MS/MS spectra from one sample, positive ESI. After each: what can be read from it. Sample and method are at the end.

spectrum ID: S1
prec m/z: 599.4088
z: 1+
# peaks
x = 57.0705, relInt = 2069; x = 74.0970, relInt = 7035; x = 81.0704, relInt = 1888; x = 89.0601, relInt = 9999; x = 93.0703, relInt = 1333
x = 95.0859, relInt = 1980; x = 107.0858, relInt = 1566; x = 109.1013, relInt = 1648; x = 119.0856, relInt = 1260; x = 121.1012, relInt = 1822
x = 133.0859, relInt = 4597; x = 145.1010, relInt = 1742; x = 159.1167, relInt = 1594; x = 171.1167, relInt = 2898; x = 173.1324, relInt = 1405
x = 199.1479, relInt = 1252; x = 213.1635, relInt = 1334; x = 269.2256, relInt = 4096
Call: Tentative composition C40H55O4+. This scan alone may not settle the call. (p = 0.75). Retention 567 s.
Peaks:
57.0705: C4H9+
81.0704: C6H9+
93.0703: C7H9+
95.0859: C7H11+
107.0858: C8H11+
109.1013: C8H13+
119.0856: C9H11+
199.1479: C15H19+
213.1635: C16H21+

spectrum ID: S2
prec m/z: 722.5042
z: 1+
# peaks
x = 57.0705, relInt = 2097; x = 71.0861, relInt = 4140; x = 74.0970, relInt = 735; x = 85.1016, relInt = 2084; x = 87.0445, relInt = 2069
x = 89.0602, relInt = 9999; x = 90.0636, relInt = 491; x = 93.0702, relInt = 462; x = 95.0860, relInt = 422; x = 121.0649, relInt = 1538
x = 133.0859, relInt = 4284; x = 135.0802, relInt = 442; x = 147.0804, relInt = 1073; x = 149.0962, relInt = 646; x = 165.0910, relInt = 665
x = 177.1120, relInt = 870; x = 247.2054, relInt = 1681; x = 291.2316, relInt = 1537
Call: Tentatively CCCCCCCCCc1ccc(OCCOCCOCCOCCOCCOCCOCCOCCOCCOCCOCCO)cc1 or a related isomer (C37H68O12, [M+NH4]+). Class: Phenol ethers. (p = 0.52). Retention 563 s.
Peaks:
57.0705: C4H9+
71.0861: C5H11+
85.1016: C6H13+
87.0445: C4H7O2+
89.0602: C4H9O2+
93.0702: C7H9+
95.0860: C7H11+
121.0649: C8H9O+
135.0802: C9H11O+
165.0910: C10H13O2+
177.1120: C8H17O4+
247.2054: C17H27O+
291.2316: C19H31O2+
Chance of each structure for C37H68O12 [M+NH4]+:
0.37 CCCCCCCCCc1ccc(OCCOCCOCCOCCOCCOCCOCCOCCOCCOCCOCCO)cc1
0.11 CCCCCCC(C)(C)c1ccc(OCCOCCOCCOCCOCCOCCOCCOCCOCCOCCOCCO)cc1
0.06 CCC(C)CCC(CC)c1ccc(OCCOCCOCCOCCOCCOCCOCCOCCOCCOCCOCCO)cc1
0.46 something else

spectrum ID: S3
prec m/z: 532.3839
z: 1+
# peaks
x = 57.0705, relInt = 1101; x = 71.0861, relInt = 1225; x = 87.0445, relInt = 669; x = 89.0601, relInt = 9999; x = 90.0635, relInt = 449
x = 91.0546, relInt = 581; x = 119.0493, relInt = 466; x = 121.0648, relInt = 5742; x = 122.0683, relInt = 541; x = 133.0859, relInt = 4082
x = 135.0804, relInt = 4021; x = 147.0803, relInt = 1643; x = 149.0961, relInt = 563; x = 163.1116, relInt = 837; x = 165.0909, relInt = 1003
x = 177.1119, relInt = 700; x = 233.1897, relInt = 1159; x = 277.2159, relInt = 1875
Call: Likely CC(C)(C)CC(C)(C)c1ccc(OCCOCCOCCOCCOCCOCCOCCO)cc1 (C28H50O8, [M+NH4]+). (p = 0.75). Retention 564 s.
Peaks:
57.0705: C4H9+ (piece *C(C)(C)C)
71.0861: C5H11+ (piece *CC(C)(C)C)
87.0445: C4H7O2+
91.0546: C7H7+
119.0493: C8H7O+
121.0648: C8H9O+
135.0804: C9H11O+
163.1116: C11H15O+
165.0909: C10H13O2+
233.1897: C16H25O+ (piece *CCOc1ccc(C(C)(C)CC(C)(C)C)cc1)
277.2159: C18H29O2+ (piece *CCOCCOc1ccc(C(C)(C)CC(C)(C)C)cc1)
Chance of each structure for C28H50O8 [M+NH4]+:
0.75 CC(C)(C)CC(C)(C)c1ccc(OCCOCCOCCOCCOCCOCCOCCO)cc1
0.25 something else

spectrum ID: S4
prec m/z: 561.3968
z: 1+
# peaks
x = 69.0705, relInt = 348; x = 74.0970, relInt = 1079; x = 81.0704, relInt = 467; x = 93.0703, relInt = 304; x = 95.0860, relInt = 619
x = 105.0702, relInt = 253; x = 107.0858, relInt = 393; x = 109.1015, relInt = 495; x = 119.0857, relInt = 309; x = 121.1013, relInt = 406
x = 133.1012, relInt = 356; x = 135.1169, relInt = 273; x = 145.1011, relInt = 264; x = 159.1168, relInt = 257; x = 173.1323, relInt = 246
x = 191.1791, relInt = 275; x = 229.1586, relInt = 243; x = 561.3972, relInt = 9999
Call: Tentative composition C28H58NaO9+. Another ion of the same compound would help confirm this. (p = 0.84). Retention 570 s.
Peaks:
69.0705: C5H9+
81.0704: C6H9+
93.0703: C7H9+
95.0860: C7H11+
105.0702: C8H9+
107.0858: C8H11+
109.1015: C8H13+
119.0857: C9H11+
191.1791: C14H23+
229.1586: C16H21O+
561.3972: C28H58NaO9+ (precursor)

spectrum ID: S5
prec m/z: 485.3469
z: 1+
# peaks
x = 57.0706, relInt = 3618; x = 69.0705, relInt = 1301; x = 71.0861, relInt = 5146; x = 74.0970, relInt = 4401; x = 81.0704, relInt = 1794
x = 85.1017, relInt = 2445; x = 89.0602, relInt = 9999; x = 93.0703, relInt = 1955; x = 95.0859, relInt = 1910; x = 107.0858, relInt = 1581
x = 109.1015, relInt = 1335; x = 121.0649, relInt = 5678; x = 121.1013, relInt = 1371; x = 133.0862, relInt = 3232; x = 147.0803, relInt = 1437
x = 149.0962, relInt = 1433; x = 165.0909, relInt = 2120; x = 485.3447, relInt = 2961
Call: Tentatively CCCCCCCCCc1ccc(OCCOCCOCCOCCOCCOCCO)cc1 or a related isomer (C27H48O7, [M+H]+). (p = 0.52). Retention 572 s.
Peaks:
57.0706: C4H9+
69.0705: C5H9+
71.0861: C5H11+
81.0704: C6H9+
85.1017: C6H13+
93.0703: C7H9+
95.0859: C7H11+
107.0858: C8H11+
109.1015: C8H13+
121.0649: C8H9O+
165.0909: C10H13O2+
485.3447: C27H49O7+ (precursor)
Chance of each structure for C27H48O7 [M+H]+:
0.37 CCCCCCCCCc1ccc(OCCOCCOCCOCCOCCOCCO)cc1
0.05 CCCCCCCCCc1ccccc1OCCOCCOCCOCCOCCOCCO
0.04 CCCCCCC(C)(C)c1ccc(OCCOCCOCCOCCOCCOCCO)cc1
0.54 something else

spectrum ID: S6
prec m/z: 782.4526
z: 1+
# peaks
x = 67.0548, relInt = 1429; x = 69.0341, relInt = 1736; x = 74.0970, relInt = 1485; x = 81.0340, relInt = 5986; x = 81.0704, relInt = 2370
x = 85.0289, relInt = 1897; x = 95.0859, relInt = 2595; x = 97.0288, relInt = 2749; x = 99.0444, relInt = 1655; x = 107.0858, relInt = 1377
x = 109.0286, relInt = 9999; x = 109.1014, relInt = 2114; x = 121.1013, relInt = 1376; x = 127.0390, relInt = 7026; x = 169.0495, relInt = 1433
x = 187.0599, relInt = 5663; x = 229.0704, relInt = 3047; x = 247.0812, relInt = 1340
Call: Likely formula C37H64O16 ([M+NH4]+, ion C37H68NO16+). This scan alone may not settle the call. (p = 0.87). Retention 570 s.
Peaks:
67.0548: C5H7+
69.0341: C4H5O+
81.0340: C5H5O+
81.0704: C6H9+
85.0289: C4H5O2+
95.0859: C7H11+
97.0288: C5H5O2+
99.0444: C5H7O2+
107.0858: C8H11+
109.0286: C6H5O2+
109.1014: C8H13+
127.0390: C6H7O3+
169.0495: C8H9O4+
187.0599: C8H11O5+
229.0704: C10H13O6+
247.0812: C10H15O7+

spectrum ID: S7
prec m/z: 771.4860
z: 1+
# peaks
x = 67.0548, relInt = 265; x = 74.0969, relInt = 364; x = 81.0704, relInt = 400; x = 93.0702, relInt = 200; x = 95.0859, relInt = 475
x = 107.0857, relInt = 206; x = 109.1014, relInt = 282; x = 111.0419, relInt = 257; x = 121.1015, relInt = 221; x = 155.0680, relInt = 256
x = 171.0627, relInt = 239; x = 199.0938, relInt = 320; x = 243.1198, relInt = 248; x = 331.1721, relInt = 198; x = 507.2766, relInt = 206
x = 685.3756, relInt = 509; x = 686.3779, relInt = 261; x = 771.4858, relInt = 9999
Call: Composition C39H72NaO13+; not identified further. Another ion of the same compound would help confirm this. (p = 0.97). Retention 562 s.
Peaks:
67.0548: C5H7+
81.0704: C6H9+
93.0702: C7H9+
95.0859: C7H11+
107.0857: C8H11+
109.1014: C8H13+
111.0419: C4H8NaO2+
155.0680: C6H12NaO3+
171.0627: C6H12NaO4+
199.0938: C8H16NaO4+
243.1198: C10H20NaO5+
771.4858: C39H72NaO13+ (precursor)

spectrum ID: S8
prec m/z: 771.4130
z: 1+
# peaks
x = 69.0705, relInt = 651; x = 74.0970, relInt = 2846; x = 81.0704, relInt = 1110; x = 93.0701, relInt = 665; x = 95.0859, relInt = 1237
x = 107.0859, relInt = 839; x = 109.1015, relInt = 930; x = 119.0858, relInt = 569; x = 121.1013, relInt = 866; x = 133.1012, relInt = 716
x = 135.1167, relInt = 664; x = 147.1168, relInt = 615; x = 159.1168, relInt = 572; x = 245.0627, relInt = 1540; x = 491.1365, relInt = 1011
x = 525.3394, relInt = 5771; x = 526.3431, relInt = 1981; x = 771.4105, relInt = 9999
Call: Likely formula C37H64O15 ([M+Na]+, ion C37H64NaO15+). Another ion of the same compound would help confirm this. (p = 0.88). Retention 570 s.
Peaks:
69.0705: C5H9+
81.0704: C6H9+
93.0701: C7H9+
95.0859: C7H11+
107.0859: C8H11+
109.1015: C8H13+
119.0858: C9H11+
245.0627: C8H14NaO7+
491.1365: C18H28NaO14+
525.3394: C27H50NaO8+
771.4105: C37H64NaO15+ (precursor)

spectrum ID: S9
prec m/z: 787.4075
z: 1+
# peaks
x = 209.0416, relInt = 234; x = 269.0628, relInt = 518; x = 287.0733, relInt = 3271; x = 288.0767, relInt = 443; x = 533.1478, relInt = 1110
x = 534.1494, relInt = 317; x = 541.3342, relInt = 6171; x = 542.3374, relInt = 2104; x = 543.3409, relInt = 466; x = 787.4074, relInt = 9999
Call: Likely formula C37H64O16 ([M+Na]+, ion C37H64NaO16+). Another ion of the same compound would help confirm this. (p = 0.87). Retention 564 s.
Peaks:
269.0628: C10H14NaO7+
287.0733: C10H16NaO8+
533.1478: C20H30NaO15+
541.3342: C27H50NaO9+
787.4074: C37H64NaO16+ (precursor)

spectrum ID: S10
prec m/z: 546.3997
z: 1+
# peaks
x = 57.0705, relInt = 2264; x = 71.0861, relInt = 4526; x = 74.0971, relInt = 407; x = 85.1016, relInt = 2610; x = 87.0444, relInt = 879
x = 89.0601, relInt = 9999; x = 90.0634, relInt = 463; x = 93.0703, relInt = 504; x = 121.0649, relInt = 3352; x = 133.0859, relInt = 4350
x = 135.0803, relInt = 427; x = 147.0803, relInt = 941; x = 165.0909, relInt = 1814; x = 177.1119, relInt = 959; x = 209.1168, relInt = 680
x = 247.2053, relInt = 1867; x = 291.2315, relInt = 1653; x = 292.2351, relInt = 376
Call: Tentatively CCCCCCCCCc1ccc(OCCOCCOCCOCCOCCOCCOCCO)cc1 (C29H52O8, [M+NH4]+). (p = 0.54). Retention 569 s.
Peaks:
57.0705: C4H9+
71.0861: C5H11+
85.1016: C6H13+
87.0444: C4H7O2+
93.0703: C7H9+
121.0649: C8H9O+
135.0803: C9H11O+
165.0909: C10H13O2+
209.1168: C12H17O3+
247.2053: C17H27O+
291.2315: C19H31O2+
Chance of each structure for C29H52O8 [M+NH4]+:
0.54 CCCCCCCCCc1ccc(OCCOCCOCCOCCOCCOCCOCCO)cc1
0.09 CCCCCCC(C)(C)c1ccc(OCCOCCOCCOCCOCCOCCOCCO)cc1
0.04 CCC(C)CCC(CC)c1ccc(OCCOCCOCCOCCOCCOCCOCCO)cc1
0.33 something else

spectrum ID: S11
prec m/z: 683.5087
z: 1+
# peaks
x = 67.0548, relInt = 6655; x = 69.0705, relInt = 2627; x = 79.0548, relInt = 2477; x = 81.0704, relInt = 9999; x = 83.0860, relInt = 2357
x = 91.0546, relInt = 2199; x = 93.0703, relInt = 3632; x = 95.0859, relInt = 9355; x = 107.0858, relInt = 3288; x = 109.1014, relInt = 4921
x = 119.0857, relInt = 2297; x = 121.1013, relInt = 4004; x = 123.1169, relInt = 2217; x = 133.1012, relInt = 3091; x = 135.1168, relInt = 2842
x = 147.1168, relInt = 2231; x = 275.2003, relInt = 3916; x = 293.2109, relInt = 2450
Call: By mass alone: 119.0857 C9H11+, 109.1014 C8H13+, 107.0858 C8H11+, 95.0859 C7H11+, 93.0703 C7H9+, 91.0546 C7H7+, 83.0860 C6H11+, 81.0704 C6H9+, 79.0548 C6H7+. Often a marker: 91.0546 (benzyl or tropylium); isomers are possible. No formula scored well. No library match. Retention 570 s.

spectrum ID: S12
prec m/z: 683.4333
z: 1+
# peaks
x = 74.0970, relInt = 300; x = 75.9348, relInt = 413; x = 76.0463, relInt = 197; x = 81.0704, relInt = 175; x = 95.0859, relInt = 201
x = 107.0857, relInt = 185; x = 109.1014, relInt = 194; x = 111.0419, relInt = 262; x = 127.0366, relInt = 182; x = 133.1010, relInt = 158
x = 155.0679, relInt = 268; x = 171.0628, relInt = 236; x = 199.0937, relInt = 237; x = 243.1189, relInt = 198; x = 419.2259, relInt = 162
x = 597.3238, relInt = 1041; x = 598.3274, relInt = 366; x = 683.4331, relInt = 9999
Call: Tentatively CCCCCCCCCc1ccc(OCCOCCOCCOCCOCCOCCOCCOCCOCCOCCO)cc1 or a related isomer (C35H64O11, [M+Na]+). Another ion of the same compound would help confirm this. (p = 0.51). Retention 563 s.
Peaks:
81.0704: C6H9+
95.0859: C7H11+
107.0857: C8H11+
109.1014: C8H13+
111.0419: C4H8NaO2+
127.0366: C4H8NaO3+
155.0679: C6H12NaO3+
171.0628: C6H12NaO4+
199.0937: C8H16NaO4+
419.2259: C18H36NaO9+
597.3238: C29H50NaO11+ (C6H14 lost)
683.4331: C35H64NaO11+ (precursor)

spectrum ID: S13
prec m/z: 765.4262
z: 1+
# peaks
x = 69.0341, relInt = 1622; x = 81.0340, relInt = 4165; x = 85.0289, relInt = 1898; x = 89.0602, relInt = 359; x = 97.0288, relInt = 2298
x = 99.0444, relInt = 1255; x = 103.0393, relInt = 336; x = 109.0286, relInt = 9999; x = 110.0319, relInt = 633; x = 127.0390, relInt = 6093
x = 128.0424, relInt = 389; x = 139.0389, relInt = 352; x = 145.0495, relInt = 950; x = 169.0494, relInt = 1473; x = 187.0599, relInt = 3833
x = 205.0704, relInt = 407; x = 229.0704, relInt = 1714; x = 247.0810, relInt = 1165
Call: Tentative composition C37H65O16+. (p = 0.90). Retention 563 s.
Peaks:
69.0341: C4H5O+
81.0340: C5H5O+
85.0289: C4H5O2+
97.0288: C5H5O2+
99.0444: C5H7O2+
109.0286: C6H5O2+
127.0390: C6H7O3+
145.0495: C6H9O4+
169.0494: C8H9O4+
187.0599: C8H11O5+
205.0704: C8H13O6+
229.0704: C10H13O6+
247.0810: C10H15O7+

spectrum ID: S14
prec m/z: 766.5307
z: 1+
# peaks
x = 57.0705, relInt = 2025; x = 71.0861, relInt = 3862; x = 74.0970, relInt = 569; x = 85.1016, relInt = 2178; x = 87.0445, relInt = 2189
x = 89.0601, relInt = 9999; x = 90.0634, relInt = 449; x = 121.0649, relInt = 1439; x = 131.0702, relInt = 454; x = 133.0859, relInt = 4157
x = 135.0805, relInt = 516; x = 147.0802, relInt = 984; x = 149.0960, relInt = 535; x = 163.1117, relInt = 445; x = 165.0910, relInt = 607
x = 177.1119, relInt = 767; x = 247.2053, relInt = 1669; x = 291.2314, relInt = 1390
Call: Tentatively CCCCCCCCCc1ccc(OCCOCCOCCOCCOCCOCCOCCOCCOCCOCCOCCOCCO)cc1 or a related isomer (C39H72O13, [M+NH4]+). Class: Phenol ethers. (p = 0.53). Retention 562 s.
Peaks:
57.0705: C4H9+
71.0861: C5H11+
85.1016: C6H13+
87.0445: C4H7O2+
89.0601: C4H9O2+
121.0649: C8H9O+
131.0702: C6H11O3+
135.0805: C9H11O+
163.1117: C11H15O+
165.0910: C10H13O2+
177.1119: C8H17O4+
247.2053: C17H27O+
291.2314: C19H31O2+
Chance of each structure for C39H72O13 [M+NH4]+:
0.34 CCCCCCCCCc1ccc(OCCOCCOCCOCCOCCOCCOCCOCCOCCOCCOCCOCCO)cc1
0.10 CCCCCCC(C)(C)c1ccc(OCCOCCOCCOCCOCCOCCOCCOCCOCCOCCOCCOCCO)cc1
0.06 CCC(C)CCC(CC)c1ccc(OCCOCCOCCOCCOCCOCCOCCOCCOCCOCCOCCOCCO)cc1
0.03 CCCCC(CCCC)c1ccc(OCCOCCOCCOCCOCCOCCOCCOCCOCCOCCOCCOCCO)cc1
0.47 something else

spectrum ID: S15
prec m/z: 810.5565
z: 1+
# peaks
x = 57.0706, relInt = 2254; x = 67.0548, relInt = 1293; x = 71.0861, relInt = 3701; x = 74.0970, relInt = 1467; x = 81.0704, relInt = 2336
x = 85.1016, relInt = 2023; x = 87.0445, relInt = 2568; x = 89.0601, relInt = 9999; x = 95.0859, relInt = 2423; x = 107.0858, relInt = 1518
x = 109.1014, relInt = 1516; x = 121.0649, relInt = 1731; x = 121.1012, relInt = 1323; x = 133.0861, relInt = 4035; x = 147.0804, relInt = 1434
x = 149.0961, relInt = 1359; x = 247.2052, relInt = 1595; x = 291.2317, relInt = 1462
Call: Likely formula C41H76O14 ([M+NH4]+, ion C41H80NO14+). (p = 0.78). Retention 561 s.
Peaks:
57.0706: C4H9+
67.0548: C5H7+
71.0861: C5H11+
81.0704: C6H9+
85.1016: C6H13+
87.0445: C4H7O2+
89.0601: C4H9O2+
95.0859: C7H11+
107.0858: C8H11+
109.1014: C8H13+
121.0649: C8H9O+
247.2052: C17H27O+
291.2317: C19H31O2+
Chance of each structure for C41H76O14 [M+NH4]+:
0.44 CCCCCCCCCc1ccc(OCCOCCOCCOCCOCCOCCOCCOCCOCCOCCOCCOCCOCCO)cc1
0.56 something else

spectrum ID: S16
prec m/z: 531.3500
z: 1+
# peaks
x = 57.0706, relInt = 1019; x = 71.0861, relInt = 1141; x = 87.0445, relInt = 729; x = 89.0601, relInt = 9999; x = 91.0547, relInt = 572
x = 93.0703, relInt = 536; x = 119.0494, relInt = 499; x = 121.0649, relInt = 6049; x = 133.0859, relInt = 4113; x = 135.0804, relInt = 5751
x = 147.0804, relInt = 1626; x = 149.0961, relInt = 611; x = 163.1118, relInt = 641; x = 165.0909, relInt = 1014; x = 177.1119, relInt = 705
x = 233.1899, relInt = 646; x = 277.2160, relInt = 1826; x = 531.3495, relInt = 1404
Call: Tentative composition C31H48NO6+. The selected precursor is its M+1 isotope peak. (p = 0.78). Retention 563 s.

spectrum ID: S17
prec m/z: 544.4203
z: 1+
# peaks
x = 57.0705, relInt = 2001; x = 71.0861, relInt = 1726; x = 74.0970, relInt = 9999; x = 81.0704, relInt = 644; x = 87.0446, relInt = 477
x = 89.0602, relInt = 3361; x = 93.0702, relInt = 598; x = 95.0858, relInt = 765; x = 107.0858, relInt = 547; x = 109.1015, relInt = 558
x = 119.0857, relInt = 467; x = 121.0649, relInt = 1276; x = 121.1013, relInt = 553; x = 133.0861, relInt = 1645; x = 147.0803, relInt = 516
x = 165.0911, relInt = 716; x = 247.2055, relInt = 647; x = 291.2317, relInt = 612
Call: Tentative composition C30H58NO7+. This spectrum alone may not be enough to confirm it. (p = 0.82). Retention 563 s.
Peaks:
57.0705: C4H9+
71.0861: C5H11+
81.0704: C6H9+
87.0446: C4H7O2+
93.0702: C7H9+
95.0858: C7H11+
107.0858: C8H11+
109.1015: C8H13+
119.0857: C9H11+
121.0649: C8H9O+
165.0911: C10H13O2+
247.2055: C17H27O+
291.2317: C19H31O2+

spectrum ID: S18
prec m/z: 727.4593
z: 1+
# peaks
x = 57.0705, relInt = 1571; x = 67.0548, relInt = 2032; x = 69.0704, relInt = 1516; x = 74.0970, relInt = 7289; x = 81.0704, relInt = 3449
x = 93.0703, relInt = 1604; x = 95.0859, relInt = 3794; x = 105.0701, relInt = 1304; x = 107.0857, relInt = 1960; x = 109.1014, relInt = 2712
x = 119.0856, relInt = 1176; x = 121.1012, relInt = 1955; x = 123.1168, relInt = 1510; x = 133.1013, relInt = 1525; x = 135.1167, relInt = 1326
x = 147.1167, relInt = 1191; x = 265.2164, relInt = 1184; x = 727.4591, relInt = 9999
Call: Composition C37H68NaO12+; not identified further. Another ion of the same compound would help confirm this. (p = 0.93). Retention 568 s.
Peaks:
57.0705: C4H9+
67.0548: C5H7+
69.0704: C5H9+
81.0704: C6H9+
93.0703: C7H9+
95.0859: C7H11+
105.0701: C8H9+
107.0857: C8H11+
109.1014: C8H13+
119.0856: C9H11+
265.2164: C17H29O2+
727.4591: C37H68NaO12+ (precursor)

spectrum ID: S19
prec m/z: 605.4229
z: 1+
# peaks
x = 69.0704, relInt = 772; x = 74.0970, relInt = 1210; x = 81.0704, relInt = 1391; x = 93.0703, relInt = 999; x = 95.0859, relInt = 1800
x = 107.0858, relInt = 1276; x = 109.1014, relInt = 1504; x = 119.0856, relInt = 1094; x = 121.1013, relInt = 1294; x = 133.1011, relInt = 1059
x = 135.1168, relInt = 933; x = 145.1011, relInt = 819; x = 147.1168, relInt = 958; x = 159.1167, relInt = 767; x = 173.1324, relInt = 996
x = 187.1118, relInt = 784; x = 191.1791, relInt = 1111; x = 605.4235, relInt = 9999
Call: Tentatively Polidocanol, CCCCCCCCCCCCOCCOCCOCCOCCOCCOCCOCCOCCOCCO or a related isomer (C30H62O10, [M+Na]+). Another ion of the same compound would help confirm this. (p = 0.61). Retention 569 s.
Peaks:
69.0704: C5H9+
81.0704: C6H9+
93.0703: C7H9+
95.0859: C7H11+
107.0858: C8H11+
109.1014: C8H13+
119.0856: C9H11+
187.1118: C13H15O+
191.1791: C14H23+
605.4235: C30H62NaO10+ (precursor)

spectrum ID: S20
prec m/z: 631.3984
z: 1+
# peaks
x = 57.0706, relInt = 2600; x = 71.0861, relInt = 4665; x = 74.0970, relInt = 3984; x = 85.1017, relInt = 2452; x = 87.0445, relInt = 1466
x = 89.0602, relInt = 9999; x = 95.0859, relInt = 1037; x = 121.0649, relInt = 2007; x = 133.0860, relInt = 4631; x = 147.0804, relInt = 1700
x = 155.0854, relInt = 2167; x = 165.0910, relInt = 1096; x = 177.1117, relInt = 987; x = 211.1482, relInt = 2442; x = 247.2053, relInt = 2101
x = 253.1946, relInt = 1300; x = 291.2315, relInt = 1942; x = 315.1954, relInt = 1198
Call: By mass alone: 155.0854 C12H11+, 121.0649 C8H9O+, 95.0859 C7H11+, 89.0602 C4H9O2+, 87.0445 C4H7O2+, 85.1017 C6H13+. Often a marker: 89.0602 (polyethylene glycol unit); isomers are possible. No formula scored well. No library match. Retention 565 s.

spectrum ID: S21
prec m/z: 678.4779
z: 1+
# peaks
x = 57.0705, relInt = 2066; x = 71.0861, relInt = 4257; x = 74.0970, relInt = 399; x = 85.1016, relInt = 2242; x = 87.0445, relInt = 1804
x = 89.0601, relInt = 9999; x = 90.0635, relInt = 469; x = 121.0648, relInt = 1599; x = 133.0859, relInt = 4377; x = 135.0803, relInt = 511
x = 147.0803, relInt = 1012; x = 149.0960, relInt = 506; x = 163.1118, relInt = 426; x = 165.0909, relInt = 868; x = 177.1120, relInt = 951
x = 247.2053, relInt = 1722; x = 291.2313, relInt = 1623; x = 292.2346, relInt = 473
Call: Tentatively CCCCCCCCCc1ccc(OCCOCCOCCOCCOCCOCCOCCOCCOCCOCCO)cc1 or a related isomer (C35H64O11, [M+NH4]+). (p = 0.52). Retention 565 s.
Peaks:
57.0705: C4H9+
71.0861: C5H11+
85.1016: C6H13+
87.0445: C4H7O2+
89.0601: C4H9O2+
121.0648: C8H9O+
135.0803: C9H11O+
163.1118: C11H15O+
165.0909: C10H13O2+
177.1120: C8H17O4+
247.2053: C17H27O+
291.2313: C19H31O2+
Chance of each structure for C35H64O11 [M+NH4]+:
0.17 CCCCCCCCCc1ccc(OCCOCCOCCOCCOCCOCCOCCOCCOCCOCCO)cc1
0.14 CCCCCCC(C)(C)c1ccc(OCCOCCOCCOCCOCCOCCOCCOCCOCCOCCO)cc1
0.06 CC(C)CC(C)CC(C)c1ccc(OCCOCCOCCOCCOCCOCCOCCOCCOCCOCCO)cc1
0.63 something else

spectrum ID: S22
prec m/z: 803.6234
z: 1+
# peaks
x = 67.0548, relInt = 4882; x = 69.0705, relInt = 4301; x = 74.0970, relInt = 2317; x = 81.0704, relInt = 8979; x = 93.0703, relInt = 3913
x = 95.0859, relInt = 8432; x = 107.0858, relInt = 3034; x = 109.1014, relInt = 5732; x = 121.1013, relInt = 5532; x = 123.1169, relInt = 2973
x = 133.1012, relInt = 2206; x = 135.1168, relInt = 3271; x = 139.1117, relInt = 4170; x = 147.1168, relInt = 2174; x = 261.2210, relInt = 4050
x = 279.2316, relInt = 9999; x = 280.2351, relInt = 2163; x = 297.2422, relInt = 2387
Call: By mass alone: 139.1117 C9H15O+, 109.1014 C8H13+, 107.0858 C8H11+, 95.0859 C7H11+, 93.0703 C7H9+, 81.0704 C6H9+, 74.0970 C4H12N+. No formula scored well. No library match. Retention 568 s.

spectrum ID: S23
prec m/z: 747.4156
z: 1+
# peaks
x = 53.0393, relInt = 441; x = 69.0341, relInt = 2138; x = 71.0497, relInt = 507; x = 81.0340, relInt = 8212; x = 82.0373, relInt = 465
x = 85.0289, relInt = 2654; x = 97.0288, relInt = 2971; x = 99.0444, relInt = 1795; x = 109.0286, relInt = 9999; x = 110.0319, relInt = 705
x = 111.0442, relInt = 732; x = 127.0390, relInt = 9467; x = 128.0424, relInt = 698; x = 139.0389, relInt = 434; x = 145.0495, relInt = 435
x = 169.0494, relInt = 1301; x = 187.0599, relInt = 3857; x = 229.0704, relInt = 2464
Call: Tentative composition C37H63O15+. Another ion of the same compound would help confirm this. (p = 0.84). Retention 564 s.
Peaks:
53.0393: C4H5+
69.0341: C4H5O+
71.0497: C4H7O+
81.0340: C5H5O+
85.0289: C4H5O2+
97.0288: C5H5O2+
99.0444: C5H7O2+
109.0286: C6H5O2+
111.0442: C6H7O2+
127.0390: C6H7O3+
139.0389: C7H7O3+
145.0495: C6H9O4+
169.0494: C8H9O4+
187.0599: C8H11O5+
229.0704: C10H13O6+

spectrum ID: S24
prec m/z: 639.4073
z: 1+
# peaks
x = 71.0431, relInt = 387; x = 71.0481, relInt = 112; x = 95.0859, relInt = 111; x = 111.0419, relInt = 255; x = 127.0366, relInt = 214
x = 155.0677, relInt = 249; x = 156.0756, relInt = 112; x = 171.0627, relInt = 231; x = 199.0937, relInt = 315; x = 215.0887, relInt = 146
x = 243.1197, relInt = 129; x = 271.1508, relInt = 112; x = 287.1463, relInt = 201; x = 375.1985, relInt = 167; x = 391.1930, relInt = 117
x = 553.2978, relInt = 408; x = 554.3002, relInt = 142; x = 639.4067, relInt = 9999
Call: Tentatively Nonoxynol-9, CCCCCCCCCc1ccc(OCCOCCOCCOCCOCCOCCOCCOCCOCCO)cc1 or a related isomer (C33H60O10, [M+Na]+). Another ion of the same compound would help confirm this. (p = 0.62). Retention 566 s.
Peaks:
95.0859: C7H11+
111.0419: C4H8NaO2+
127.0366: C4H8NaO3+
155.0677: C6H12NaO3+
171.0627: C6H12NaO4+
199.0937: C8H16NaO4+
215.0887: C8H16NaO5+
243.1197: C10H20NaO5+
287.1463: C12H24NaO6+
375.1985: C16H32NaO8+
553.2978: C27H46NaO10+ (C6H14 lost)
639.4067: C33H60NaO10+ (precursor)

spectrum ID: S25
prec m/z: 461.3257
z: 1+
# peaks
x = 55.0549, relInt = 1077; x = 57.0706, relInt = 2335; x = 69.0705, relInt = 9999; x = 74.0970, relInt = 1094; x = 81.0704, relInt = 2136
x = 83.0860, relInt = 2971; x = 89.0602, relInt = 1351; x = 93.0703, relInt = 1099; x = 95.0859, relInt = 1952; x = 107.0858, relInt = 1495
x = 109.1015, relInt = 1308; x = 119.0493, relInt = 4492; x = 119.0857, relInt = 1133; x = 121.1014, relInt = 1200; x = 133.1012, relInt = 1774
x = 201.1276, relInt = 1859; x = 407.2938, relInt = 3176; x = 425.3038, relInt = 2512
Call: Likely formula C28H44O5 ([M+H]+, ion C28H45O5+). (p = 0.84). Retention 563 s.
Peaks:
55.0549: C4H7+
57.0706: C4H9+
69.0705: C5H9+
81.0704: C6H9+
83.0860: C6H11+
93.0703: C7H9+
95.0859: C7H11+
107.0858: C8H11+
109.1015: C8H13+
119.0493: C8H7O+
119.0857: C9H11+
201.1276: C14H17O+

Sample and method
Source given for the study: environmental samples
Acquired on: Q Exactive HF
Study design: Non-targeted LC-MS/MS profiling of the soil metabolome from a forest, sampled. The runs are soil samples with blanks and pooled QC; no treatment groups are defined.
Preparation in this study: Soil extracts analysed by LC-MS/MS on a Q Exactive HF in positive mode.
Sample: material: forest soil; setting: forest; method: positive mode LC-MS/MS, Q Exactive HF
Data set: Tuebingen Forest Soil Meta-Metabolome
Keywords: Soil, Meta-Metabolome
MassIVE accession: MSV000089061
